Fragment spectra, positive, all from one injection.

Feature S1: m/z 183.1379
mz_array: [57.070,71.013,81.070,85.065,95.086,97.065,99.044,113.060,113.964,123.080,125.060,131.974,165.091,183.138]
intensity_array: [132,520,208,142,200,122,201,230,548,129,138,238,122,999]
ion: ["C4H9+ loss of C7H10O2","C3H3O2+ loss of C8H16","C6H9+ loss of C5H10O2","C5H9O+ loss of C6H10O","C7H11+ loss of C4H8O2","C6H9O+ loss of C5H10O","C5H7O2+ loss of C6H12","C6H9O2+ loss of C5H10",null,null,"C7H9O2+ loss of C4H10",null,null,"C11H19O2+ precursor"]
-> Ion C11H19O2+, likely [M+H]+ of C11H18O2; structure open. Estimated probability 0.95. Retention 5.4 min.

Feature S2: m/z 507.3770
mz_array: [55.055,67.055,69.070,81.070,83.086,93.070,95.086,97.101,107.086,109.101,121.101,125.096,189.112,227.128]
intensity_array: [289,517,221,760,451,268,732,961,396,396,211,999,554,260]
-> Small ions: 109.101 C8H13+, 107.086 C8H11+, 97.101 C7H13+, 95.086 C7H11+, 93.070 C7H9+, 83.086 C6H11+, 81.070 C6H9+, 69.070 C5H9+, 67.055 C5H7+, 55.055 C4H7+. Tentative formulas, best first: C29H51N2O5+ (score 0.16, explains 100%). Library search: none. Retention 5.4 min.

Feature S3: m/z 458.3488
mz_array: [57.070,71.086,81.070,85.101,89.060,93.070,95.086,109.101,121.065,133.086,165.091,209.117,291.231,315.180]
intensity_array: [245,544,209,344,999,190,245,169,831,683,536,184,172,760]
ion: ["C4H9+","C5H11+","C6H9+","C6H13+",null,"C7H9+","C7H11+","C8H13+","C8H9O+",null,"C10H13O2+","C12H17O3+",null,"C16H27O6+ loss of C9H21N"]
-> Tentatively CCCCCCCCCc1ccc(OCCOCCOCCOCCOCCO)cc1 or a related isomer (C25H44O6, [M+NH4]+). Estimated probability 0.50. Retention 5.4 min.
Chance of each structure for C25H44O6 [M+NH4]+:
CCCCCCC(C)(C)c1ccc(OCCOCCOCCOCCOCCO)cc1: 15%
CCCCCCCCCc1ccc(OCCOCCOCCOCCOCCO)cc1: 12%
something else: 73%

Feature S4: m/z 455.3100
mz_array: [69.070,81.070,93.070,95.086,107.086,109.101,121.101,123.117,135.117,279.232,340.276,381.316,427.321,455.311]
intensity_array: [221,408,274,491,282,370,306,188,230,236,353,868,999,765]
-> Small ions: 135.117 C10H15+, 123.117 C9H15+, 109.101 C8H13+, 107.086 C8H11+, 95.086 C7H11+, 93.070 C7H9+, 81.070 C6H9+, 69.070 C5H9+. Formula: undetermined. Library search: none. Retention 5.4 min.

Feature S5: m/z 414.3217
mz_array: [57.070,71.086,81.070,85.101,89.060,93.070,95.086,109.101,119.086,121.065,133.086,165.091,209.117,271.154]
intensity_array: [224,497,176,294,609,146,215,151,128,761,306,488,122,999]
ion: ["C4H9+","C5H11+","C6H9+","C6H13+",null,"C7H9+","C7H11+","C8H13+","C9H11+","C8H9O+",null,"C10H13O2+","C12H17O3+","C14H23O5+ loss of C9H21N"]
-> Tentatively nonoxynol 4, CCCCCCCCCc1ccc(OCCOCCOCCOCCO)cc1 or a related isomer (C23H40O5, [M+NH4]+). Estimated probability 0.50. Retention 5.4 min.
Chance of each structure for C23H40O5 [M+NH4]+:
CCCCCCC(C)(C)c1ccc(OCCOCCOCCOCCO)cc1: 30%
nonoxynol 4, CCCCCCCCCc1ccc(OCCOCCOCCOCCO)cc1: 19%
something else: 51%

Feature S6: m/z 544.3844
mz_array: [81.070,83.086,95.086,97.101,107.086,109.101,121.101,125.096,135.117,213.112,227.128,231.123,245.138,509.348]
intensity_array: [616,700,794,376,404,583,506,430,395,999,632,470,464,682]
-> Mass differences fit H2O + NH3 to 509.348. Tentative formulas, best first: C29H54NO8+ (score 0.68, explains 100%). Under C29H54NO8+: peaks explained: 509.348 C29H49O7+, 245.138 C12H21O5+, 231.123 C11H19O5+, 227.128 C12H19O4+, 213.112 C11H17O4+, 135.117 C10H15+, 109.101 C8H13+, 107.086 C8H11+, 97.101 C7H13+, 95.086 C7H11+, 83.086 C6H11+, 81.070 C6H9+. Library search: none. Retention 5.4 min.

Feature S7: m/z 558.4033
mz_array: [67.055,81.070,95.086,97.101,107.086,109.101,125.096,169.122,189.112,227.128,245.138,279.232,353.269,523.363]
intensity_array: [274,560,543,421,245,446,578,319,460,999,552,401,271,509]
ion: ["C5H7+","C6H9+","C7H11+","C7H13+","C8H11+","C8H13+",null,"C10H17O2+","C9H17O4+","C12H19O4+","C12H21O5+","C18H31O2+","C21H37O4+","C30H51O7+ loss of H2O + NH3"]
-> Best ion formula, uncertain: C30H56NO8+. Retention 5.4 min.

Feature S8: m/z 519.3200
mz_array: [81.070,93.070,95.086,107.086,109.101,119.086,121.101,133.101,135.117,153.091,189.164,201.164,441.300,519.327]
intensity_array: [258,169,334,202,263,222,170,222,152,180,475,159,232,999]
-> Small ions: 135.117 C10H15+, 119.086 C9H11+, 109.101 C8H13+, 107.086 C8H11+, 95.086 C7H11+, 93.070 C7H9+, 81.070 C6H9+. Formula: undetermined. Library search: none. Retention 5.4 min.

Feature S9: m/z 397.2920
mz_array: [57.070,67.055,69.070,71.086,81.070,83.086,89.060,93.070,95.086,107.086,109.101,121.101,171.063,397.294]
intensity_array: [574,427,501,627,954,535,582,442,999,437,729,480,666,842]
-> Small ions: 109.101 C8H13+, 107.086 C8H11+, 95.086 C7H11+, 93.070 C7H9+, 89.060 C4H9O2+, 83.086 C6H11+, 81.070 C6H9+, 71.086 C5H11+, 69.070 C5H9+, 67.055 C5H7+, 57.070 C4H9+. Formula: undetermined. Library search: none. Retention 5.4 min.

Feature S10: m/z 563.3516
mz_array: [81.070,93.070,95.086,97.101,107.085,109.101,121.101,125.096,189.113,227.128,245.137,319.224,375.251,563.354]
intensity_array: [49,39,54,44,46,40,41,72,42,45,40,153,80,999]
ion: ["C6H9+","C7H9+","C7H11+","C7H13+","C8H11+","C8H13+",null,null,"C9H17O4+","C12H19O4+",null,"C18H32NaO3+",null,"C30H52NaO8+ precursor"]
-> Best ion formula, uncertain: C30H52NaO8+. Retention 5.4 min.

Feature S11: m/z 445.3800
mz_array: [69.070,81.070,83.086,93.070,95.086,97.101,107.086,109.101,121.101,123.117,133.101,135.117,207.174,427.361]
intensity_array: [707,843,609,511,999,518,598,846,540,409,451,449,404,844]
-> Small ions: 135.117 C10H15+, 123.117 C9H15+, 109.101 C8H13+, 107.086 C8H11+, 97.101 C7H13+, 95.086 C7H11+, 93.070 C7H9+, 83.086 C6H11+, 81.070 C6H9+, 69.070 C5H9+. Formula: undetermined. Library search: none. Retention 5.5 min.

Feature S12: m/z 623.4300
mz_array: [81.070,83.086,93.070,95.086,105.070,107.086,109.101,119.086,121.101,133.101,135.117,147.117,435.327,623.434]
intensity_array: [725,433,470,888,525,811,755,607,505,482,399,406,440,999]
ion: ["C6H9+","C6H11+","C7H9+","C7H11+","C8H9+","C8H11+","C8H13+","C9H11+",null,null,"C10H15+","C11H15+","C30H43O2+ loss of C9H16O4","C39H59O6+ precursor"]
-> Best ion formula, uncertain: C39H59O6+. Estimated probability 0.58. Retention 5.5 min.

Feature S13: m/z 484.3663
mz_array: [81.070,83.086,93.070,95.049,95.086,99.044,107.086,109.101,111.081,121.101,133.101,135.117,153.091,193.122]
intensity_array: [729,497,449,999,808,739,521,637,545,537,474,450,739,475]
ion: ["C6H9+","C6H11+","C7H9+","C6H7O+","C7H11+","C5H7O2+","C8H11+","C8H13+","C7H11O+",null,null,"C10H15+","C9H13O2+","C12H17O2+"]
-> Best ion formula, uncertain: C27H50NO6+. Another ion of the same compound would help confirm this. Estimated probability 0.58. Retention 5.5 min.

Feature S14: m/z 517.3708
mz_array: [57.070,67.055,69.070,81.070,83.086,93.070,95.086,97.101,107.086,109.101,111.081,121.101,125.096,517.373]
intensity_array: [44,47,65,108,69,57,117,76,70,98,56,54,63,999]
ion: ["C4H9+","C5H7+","C5H9+","C6H9+","C6H11+","C7H9+","C7H11+","C7H13+","C8H11+","C8H13+","C7H11O+",null,null,"C28H53O8+ precursor"]
-> Best ion formula, uncertain: C28H53O8+. A better scan would help confirm this. Estimated probability 0.74. Retention 5.5 min.

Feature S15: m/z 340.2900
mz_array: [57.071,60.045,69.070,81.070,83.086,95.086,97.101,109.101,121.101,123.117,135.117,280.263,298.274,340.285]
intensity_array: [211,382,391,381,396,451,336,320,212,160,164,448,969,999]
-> Small ions: 135.117 C10H15+, 123.117 C9H15+, 109.101 C8H13+, 97.101 C7H13+, 95.086 C7H11+, 83.086 C6H11+, 81.070 C6H9+, 69.070 C5H9+, 60.045 C2H6NO+. Formula: undetermined. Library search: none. Retention 5.5 min.

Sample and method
Organism or sample type: Homo sapiens
MS platform: Q Exactive
This injection: clinical group: healthy; method: C18 positive ESI, Q Exactive; extract: ethanol-water (9:1); material: vagina
Study: Amerindians UrbanizationGradient
